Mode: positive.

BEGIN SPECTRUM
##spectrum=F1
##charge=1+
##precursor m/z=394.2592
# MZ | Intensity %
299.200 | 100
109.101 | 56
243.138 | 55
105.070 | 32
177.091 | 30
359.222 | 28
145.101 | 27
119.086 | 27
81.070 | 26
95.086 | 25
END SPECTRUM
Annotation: Small ions: 145.101 C11H13+, 119.086 C9H11+, 109.101 C8H13+, 105.070 C8H9+, 95.086 C7H11+, 81.070 C6H9+. RT = 569 s

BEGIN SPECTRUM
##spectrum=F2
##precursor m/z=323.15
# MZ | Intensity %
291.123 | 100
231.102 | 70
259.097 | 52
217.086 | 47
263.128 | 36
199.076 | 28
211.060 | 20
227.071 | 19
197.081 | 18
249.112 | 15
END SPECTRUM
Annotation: Unassigned. RT = 571 s

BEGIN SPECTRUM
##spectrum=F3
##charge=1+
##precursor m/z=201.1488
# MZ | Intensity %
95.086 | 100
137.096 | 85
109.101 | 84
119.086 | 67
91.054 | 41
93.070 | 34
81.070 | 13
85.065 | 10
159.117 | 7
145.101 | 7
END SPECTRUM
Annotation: Small ions: 109.101 C8H13+, 95.086 C7H11+, 85.065 C5H9O+, 81.070 C6H9+. RT = 571 s

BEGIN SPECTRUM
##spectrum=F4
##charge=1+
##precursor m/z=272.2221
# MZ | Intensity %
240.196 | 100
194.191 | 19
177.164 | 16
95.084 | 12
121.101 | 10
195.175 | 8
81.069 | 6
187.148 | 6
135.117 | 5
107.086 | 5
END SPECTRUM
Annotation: Not annotated. RT = 577 s

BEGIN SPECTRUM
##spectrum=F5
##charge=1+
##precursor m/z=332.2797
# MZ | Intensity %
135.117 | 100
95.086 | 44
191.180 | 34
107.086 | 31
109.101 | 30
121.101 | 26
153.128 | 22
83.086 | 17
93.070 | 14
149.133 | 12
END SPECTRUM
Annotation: Small ions: 121.101 C9H13+, 109.101 C8H13+, 107.086 C8H11+, 95.086 C7H11+, 93.070 C7H9+, 83.086 C6H11+. RT = 578 s

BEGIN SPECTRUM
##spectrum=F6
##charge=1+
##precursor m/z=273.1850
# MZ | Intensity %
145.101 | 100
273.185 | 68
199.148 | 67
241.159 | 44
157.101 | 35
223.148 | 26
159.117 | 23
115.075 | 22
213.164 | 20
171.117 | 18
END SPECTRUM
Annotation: Small ions: 171.117 C13H15+, 159.117 C12H15+, 157.101 C12H13+, 145.101 C11H13+, 115.075 C6H11O2+. RT = 581 s

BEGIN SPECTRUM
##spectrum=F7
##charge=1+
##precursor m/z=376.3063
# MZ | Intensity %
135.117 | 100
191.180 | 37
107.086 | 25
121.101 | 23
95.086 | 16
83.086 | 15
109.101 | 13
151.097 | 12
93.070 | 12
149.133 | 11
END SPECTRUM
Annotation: Small ions: 151.097 C6H15O4+, 149.133 C11H17+, 135.117 C10H15+, 121.101 C9H13+, 109.101 C8H13+, 107.086 C8H11+, 95.086 C7H11+, 93.070 C7H9+, 83.086 C6H11+. RT = 584 s

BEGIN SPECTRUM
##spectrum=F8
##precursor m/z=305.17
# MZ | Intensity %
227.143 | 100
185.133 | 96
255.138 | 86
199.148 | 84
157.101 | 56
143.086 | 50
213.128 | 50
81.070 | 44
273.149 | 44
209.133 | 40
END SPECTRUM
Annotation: Small ions: 157.101 C12H13+, 143.086 C11H11+, 81.070 C6H9+. RT = 586 s

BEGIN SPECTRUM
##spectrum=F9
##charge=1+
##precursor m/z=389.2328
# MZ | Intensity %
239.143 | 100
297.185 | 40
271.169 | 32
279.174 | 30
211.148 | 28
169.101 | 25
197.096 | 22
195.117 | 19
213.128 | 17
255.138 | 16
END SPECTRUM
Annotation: Small ions: 169.101 C13H13+. RT = 587 s

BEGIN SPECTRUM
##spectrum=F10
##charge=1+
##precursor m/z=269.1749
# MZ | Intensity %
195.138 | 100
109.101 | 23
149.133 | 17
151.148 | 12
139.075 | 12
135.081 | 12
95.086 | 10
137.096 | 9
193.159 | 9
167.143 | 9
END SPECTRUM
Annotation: Small ions: 167.143 C11H19O+, 151.148 C11H19+, 149.133 C11H17+, 137.096 C9H13O+, 135.081 C9H11O+, 109.101 C8H13+, 95.086 C7H11+. RT = 588 s

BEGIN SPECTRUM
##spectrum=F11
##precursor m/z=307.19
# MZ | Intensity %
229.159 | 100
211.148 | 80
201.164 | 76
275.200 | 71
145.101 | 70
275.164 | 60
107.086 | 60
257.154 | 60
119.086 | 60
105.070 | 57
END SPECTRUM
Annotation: Small ions: 145.101 C11H13+, 119.086 C9H11+, 107.086 C8H11+, 105.070 C8H9+. RT = 588 s

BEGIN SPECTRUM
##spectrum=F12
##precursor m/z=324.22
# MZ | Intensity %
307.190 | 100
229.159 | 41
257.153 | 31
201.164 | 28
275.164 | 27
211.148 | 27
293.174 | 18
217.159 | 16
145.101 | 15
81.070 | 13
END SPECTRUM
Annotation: Small ions: 145.101 C11H13+, 81.070 C6H9+. RT = 589 s

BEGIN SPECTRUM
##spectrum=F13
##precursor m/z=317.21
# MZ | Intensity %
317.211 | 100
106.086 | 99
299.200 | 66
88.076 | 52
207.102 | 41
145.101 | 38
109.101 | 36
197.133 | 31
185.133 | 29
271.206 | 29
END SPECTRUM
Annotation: Small ions: 145.101 C11H13+, 109.101 C8H13+, 106.086 C4H12NO2+, 88.076 C4H10NO+. RT = 590 s

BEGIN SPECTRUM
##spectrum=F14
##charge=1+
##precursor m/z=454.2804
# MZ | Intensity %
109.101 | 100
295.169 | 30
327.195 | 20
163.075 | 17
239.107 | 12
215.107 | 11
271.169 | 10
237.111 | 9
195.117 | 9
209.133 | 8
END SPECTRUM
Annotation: Small ions: 109.101 C8H13+. RT = 591 s

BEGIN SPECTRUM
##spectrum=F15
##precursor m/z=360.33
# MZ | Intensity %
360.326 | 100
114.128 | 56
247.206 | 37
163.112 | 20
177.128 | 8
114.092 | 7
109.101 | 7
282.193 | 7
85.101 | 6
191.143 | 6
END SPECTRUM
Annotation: Small ions: 114.128 C7H16N+, 114.092 C6H12NO+, 109.101 C8H13+, 85.101 C6H13+. RT = 596 s

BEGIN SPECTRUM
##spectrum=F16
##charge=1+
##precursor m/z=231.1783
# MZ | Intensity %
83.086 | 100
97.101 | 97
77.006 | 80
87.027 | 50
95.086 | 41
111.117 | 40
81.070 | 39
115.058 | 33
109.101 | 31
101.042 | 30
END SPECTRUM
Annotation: Small ions: 111.117 C8H15+, 97.101 C7H13+, 83.086 C6H11+. RT = 596 s

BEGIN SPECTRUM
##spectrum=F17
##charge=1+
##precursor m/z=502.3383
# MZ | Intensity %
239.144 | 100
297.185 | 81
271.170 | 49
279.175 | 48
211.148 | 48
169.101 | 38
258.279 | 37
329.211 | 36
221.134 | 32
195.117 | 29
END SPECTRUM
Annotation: Small ions: 169.101 C13H13+. RT = 597 s

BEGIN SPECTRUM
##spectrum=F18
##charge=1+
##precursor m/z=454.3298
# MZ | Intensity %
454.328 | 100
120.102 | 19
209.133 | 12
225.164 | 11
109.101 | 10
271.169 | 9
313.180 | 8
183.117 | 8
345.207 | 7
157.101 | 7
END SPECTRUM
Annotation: Small ions: 157.101 C12H13+, 120.102 C5H14NO2+, 109.101 C8H13+. RT = 599 s

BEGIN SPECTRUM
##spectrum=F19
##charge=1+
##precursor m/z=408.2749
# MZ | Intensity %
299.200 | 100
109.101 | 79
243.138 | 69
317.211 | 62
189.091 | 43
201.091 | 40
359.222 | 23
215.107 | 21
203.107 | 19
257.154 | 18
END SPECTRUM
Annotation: Small ions: 109.101 C8H13+. RT = 602 s

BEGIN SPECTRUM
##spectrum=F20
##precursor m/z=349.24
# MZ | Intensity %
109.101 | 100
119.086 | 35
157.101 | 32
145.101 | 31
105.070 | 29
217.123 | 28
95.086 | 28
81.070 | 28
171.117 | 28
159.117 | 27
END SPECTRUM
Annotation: Small ions: 171.117 C13H15+, 159.117 C12H15+, 157.101 C12H13+, 145.101 C11H13+, 119.086 C9H11+, 109.101 C8H13+, 105.070 C8H9+, 95.086 C7H11+, 81.070 C6H9+. RT = 602 s

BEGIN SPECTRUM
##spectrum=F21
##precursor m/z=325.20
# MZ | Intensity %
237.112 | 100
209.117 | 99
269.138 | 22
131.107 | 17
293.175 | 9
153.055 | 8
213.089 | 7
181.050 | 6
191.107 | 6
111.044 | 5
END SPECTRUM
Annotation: Small ions: 153.055 C8H9O3+, 131.107 C7H15O2+, 111.044 C6H7O2+. RT = 606 s

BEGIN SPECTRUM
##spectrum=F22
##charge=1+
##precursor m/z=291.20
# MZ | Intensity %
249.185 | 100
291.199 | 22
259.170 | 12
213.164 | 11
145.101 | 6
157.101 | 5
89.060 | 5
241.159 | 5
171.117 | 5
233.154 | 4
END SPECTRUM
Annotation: Small ions: 89.060 C4H9O2+. RT = 608 s

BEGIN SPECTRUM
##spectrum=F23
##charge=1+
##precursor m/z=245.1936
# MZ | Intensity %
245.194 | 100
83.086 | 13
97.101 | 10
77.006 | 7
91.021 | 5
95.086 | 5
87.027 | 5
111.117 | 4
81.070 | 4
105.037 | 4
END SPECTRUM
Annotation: Small ions: 111.117 C8H15+, 97.101 C7H13+, 83.086 C6H11+. RT = 614 s

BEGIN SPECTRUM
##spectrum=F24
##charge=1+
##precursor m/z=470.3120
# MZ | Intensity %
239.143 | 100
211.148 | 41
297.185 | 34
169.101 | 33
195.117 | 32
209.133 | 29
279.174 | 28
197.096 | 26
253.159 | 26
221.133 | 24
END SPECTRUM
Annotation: Small ions: 169.101 C13H13+. RT = 615 s

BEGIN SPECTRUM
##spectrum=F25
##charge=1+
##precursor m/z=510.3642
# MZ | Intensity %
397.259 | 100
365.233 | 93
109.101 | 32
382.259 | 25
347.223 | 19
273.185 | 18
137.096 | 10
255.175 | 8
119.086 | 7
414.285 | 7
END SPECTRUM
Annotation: Small ions: 137.096 C9H13O+, 119.086 C9H11+, 109.101 C8H13+. RT = 618 s

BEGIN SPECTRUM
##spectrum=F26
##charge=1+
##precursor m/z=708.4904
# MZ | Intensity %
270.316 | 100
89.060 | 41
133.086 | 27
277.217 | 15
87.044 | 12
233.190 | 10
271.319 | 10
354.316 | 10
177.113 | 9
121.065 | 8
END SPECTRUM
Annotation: Small ions: 133.086 C6H13O3+, 121.065 C8H9O+, 89.060 C4H9O2+, 87.044 C4H7O2+. RT = 621 s

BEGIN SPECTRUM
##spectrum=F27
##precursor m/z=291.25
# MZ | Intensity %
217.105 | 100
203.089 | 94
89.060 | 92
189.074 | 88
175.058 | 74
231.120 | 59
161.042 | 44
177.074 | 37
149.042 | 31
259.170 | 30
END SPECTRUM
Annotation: Small ions: 89.060 C4H9O2+. RT = 623 s

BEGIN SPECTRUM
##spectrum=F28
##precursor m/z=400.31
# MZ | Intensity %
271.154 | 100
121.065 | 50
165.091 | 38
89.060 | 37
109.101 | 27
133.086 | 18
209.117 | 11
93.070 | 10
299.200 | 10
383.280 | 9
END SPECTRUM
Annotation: Small ions: 165.091 C10H13O2+, 133.086 C6H13O3+, 121.065 C8H9O+, 109.101 C8H13+, 93.070 C7H9+, 89.060 C4H9O2+. RT = 626 s

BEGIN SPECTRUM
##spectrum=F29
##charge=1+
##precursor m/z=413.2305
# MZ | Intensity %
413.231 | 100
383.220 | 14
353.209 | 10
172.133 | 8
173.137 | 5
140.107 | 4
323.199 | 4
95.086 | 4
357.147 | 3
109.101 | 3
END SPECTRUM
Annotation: Small ions: 172.133 C9H18NO2+, 140.107 C8H14NO+, 109.101 C8H13+, 95.086 C7H11+. RT = 627 s

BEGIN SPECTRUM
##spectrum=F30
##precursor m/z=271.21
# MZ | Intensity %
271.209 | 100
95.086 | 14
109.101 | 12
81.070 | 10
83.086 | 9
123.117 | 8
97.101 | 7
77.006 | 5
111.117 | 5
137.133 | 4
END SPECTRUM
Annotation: Small ions: 137.133 C10H17+, 123.117 C9H15+, 111.117 C8H15+, 109.101 C8H13+, 97.101 C7H13+, 95.086 C7H11+, 83.086 C6H11+, 81.070 C6H9+. RT = 630 s

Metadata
Source given for the study: environmental samples
Mass spectrometer: Q Exactive
Study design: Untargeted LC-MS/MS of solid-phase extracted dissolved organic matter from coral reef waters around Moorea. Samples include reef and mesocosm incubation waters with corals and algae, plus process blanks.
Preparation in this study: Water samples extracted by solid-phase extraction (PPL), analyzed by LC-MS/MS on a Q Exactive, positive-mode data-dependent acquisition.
Extract: solid-phase extraction (PPL)
Setting: coral reef, Moorea
Material: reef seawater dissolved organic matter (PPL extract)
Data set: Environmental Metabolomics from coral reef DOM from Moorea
